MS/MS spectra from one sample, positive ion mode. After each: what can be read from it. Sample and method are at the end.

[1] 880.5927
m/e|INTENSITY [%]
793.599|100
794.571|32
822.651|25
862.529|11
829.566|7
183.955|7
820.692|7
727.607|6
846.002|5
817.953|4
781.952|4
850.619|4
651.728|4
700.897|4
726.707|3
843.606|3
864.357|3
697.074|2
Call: Tentatively the lipid PI 36:2 (C45H83O13P, [M+NH4]+). Retention time: 49.5 min.
Peak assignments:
m/z 727.607 C43H83O8+
m/z 793.599 C43H86O10P+ loss of C2HNO3

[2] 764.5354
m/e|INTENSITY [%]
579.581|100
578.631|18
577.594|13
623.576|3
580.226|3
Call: Tentative composition C40H77NO10P+. What was isolated is the M+2 isotope of that ion. Retention time: 49.6 min.

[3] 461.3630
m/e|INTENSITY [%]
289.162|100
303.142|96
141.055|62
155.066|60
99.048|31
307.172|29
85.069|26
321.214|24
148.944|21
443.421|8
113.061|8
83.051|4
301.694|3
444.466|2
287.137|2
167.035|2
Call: Composition C29H49O4+; not identified further. This scan alone may not settle the call. Much of the strong signal is not assigned to this ion. Retention time: 49.8 min.

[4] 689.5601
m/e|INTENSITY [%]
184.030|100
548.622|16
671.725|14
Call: Tentative composition C38H78N2O6P+. Retention time: 49.8 min.

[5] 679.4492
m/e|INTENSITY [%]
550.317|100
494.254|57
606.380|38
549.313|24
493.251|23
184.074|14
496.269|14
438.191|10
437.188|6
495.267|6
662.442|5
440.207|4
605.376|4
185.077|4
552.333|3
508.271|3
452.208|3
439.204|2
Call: No confident match or formula. Retention time: 49.9 min.

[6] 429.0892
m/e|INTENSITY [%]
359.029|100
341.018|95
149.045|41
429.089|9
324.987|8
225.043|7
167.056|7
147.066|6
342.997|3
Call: Likely siloxane background ion. Retention time: 49.9 min.

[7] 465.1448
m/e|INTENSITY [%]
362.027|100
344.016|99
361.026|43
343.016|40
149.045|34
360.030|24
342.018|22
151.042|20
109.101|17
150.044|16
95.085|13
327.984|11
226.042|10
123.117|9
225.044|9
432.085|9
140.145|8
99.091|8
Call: Small ions: 123.117 C9H15+, 109.101 C8H13+, 99.091 C5H11N2+, 95.085 C7H11+. Retention time: 50.0 min.

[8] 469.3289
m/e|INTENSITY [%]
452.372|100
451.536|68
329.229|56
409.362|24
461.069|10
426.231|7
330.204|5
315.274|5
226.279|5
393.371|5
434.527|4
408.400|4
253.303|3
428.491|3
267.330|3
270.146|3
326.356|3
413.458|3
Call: Tentative composition C28H46NaO4+. This scan alone may not settle the call. Retention time: 50.0 min.

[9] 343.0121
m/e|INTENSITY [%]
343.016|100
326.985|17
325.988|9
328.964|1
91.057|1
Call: Likely inorganic or metal-containing ion. Retention time: 50.1 min.

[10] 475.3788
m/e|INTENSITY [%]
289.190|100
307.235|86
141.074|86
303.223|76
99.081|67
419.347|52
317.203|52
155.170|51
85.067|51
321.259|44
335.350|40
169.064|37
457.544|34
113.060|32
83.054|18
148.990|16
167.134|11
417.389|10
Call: Composition C30H51O4+; not identified further. This scan alone may not settle the call. Much of the strong signal is not assigned to this ion. Retention time: 50.2 min.

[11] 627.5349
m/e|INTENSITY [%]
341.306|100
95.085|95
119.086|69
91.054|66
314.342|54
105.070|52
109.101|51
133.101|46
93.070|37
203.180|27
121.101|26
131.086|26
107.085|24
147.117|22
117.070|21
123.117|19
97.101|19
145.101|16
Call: Tentative composition C41H71O4+. Retention time: 50.2 min.
Peak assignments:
m/z 91.054 C7H7+
m/z 93.070 C7H9+
m/z 95.085 C7H11+
m/z 97.101 C7H13+
m/z 105.070 C8H9+
m/z 107.085 C8H11+
m/z 109.101 C8H13+
m/z 117.070 C9H9+
m/z 119.086 C9H11+
m/z 121.101 C9H13+
m/z 123.117 C9H15+
m/z 131.086 C10H11+
m/z 133.101 C10H13+
m/z 145.101 C11H13+
m/z 147.117 C11H15+
m/z 203.180 C15H23+
m/z 341.306 C21H41O3+

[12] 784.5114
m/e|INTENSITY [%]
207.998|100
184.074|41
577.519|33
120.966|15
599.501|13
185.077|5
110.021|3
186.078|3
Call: Tentative composition C40H76NNaO10P+. Likely class: Glycerophospholipids. Retention time: 50.2 min.
Peak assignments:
m/z 207.998 C3H8NNaO6P+

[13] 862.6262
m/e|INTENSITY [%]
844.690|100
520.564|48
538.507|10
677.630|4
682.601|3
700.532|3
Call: Tentative composition C46H88NO13+. This scan alone may not settle the call. Much of the strong signal is not assigned to this ion. Retention time: 50.3 min.

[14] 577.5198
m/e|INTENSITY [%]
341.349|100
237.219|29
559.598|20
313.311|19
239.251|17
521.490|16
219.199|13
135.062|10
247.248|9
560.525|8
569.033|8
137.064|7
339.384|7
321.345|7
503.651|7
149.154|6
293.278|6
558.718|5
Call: Tentative composition C37H69O4+. Much of the strong signal is not assigned to this ion. Retention time: 50.3 min.

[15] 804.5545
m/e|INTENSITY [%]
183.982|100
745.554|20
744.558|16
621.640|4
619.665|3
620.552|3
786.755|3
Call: Tentative composition C46H79NO8P+. Much of the strong signal is not assigned to this ion. Retention time: 50.3 min.

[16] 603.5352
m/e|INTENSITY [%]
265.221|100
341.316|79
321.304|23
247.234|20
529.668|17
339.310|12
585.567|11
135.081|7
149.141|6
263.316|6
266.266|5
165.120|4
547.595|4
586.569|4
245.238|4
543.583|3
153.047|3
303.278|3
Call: Tentative composition C39H71O4+. Much of the strong signal is not assigned to this ion. Retention time: 50.4 min.

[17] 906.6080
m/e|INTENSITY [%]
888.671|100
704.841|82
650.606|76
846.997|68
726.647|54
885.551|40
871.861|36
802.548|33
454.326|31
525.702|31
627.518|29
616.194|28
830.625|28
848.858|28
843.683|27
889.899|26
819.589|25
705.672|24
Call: Tentative composition C47H89NO13P+. This scan alone may not settle the call. Much of the strong signal is not assigned to this ion. Retention time: 50.4 min.

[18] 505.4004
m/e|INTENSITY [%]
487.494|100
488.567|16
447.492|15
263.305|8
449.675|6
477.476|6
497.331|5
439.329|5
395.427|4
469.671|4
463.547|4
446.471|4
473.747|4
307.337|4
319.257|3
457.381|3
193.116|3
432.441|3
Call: Tentative composition C30H53N2O4+. This scan alone may not settle the call. Much of the strong signal is not assigned to this ion. Retention time: 50.5 min.

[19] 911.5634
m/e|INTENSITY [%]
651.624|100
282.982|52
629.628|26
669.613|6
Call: Tentative composition C47H85NaO13P+. This scan alone may not settle the call. Retention time: 50.6 min.

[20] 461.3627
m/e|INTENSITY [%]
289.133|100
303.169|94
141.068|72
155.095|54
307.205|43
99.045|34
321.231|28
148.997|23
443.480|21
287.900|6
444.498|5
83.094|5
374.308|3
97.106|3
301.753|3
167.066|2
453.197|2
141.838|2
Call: Tentative composition C29H49O4+. This scan alone may not settle the call. Much of the strong signal is not assigned to this ion. Retention time: 51.0 min.

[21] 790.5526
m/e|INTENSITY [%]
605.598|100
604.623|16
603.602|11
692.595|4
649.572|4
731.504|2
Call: Tentative composition C42H79NO10P+. What was isolated is the M+2 isotope of that ion. Retention time: 51.0 min.

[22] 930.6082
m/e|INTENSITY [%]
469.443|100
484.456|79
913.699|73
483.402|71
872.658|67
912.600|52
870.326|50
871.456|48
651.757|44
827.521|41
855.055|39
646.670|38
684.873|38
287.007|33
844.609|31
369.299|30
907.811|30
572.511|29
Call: Mass differences fit H2O to 912.600, C3H2O3 to 844.609. Retention time: 51.2 min.

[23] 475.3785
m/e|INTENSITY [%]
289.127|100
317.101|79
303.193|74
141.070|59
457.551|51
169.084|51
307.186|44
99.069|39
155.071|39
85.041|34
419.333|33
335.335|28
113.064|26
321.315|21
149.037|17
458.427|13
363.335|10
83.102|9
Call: Composition C30H51O4+; not identified further. This scan alone may not settle the call. Much of the strong signal is not assigned to this ion. Retention time: 51.3 min.

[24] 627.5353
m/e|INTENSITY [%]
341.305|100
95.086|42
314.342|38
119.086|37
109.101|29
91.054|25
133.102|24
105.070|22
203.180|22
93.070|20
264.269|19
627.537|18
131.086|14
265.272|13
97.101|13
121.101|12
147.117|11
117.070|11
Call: Tentative composition C41H71O4+. Retention time: 51.3 min.
Peak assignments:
m/z 91.054 C7H7+
m/z 93.070 C7H9+
m/z 95.086 C7H11+
m/z 97.101 C7H13+
m/z 105.070 C8H9+
m/z 109.101 C8H13+
m/z 117.070 C9H9+
m/z 119.086 C9H11+
m/z 121.101 C9H13+
m/z 131.086 C10H11+
m/z 133.102 C10H13+
m/z 147.117 C11H15+
m/z 203.180 C15H23+
m/z 341.305 C21H41O3+
m/z 627.537 precursor

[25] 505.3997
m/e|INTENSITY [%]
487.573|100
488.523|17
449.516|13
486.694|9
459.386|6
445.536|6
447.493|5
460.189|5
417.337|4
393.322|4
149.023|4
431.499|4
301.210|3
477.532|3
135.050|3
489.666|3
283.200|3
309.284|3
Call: Tentative composition C30H53N2O4+. This scan alone may not settle the call. Much of the strong signal is not assigned to this ion. Retention time: 51.7 min.

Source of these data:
Species: Homo sapiens
Instrument: LTQ Orbitrap Velos
Sample: time: 24 h; material: primary lung fibroblasts; method: lipidomics LC-MS/MS, positive mode, HSS T3, LTQ Orbitrap Velos; treatment: icMERS-CoV infection
Project: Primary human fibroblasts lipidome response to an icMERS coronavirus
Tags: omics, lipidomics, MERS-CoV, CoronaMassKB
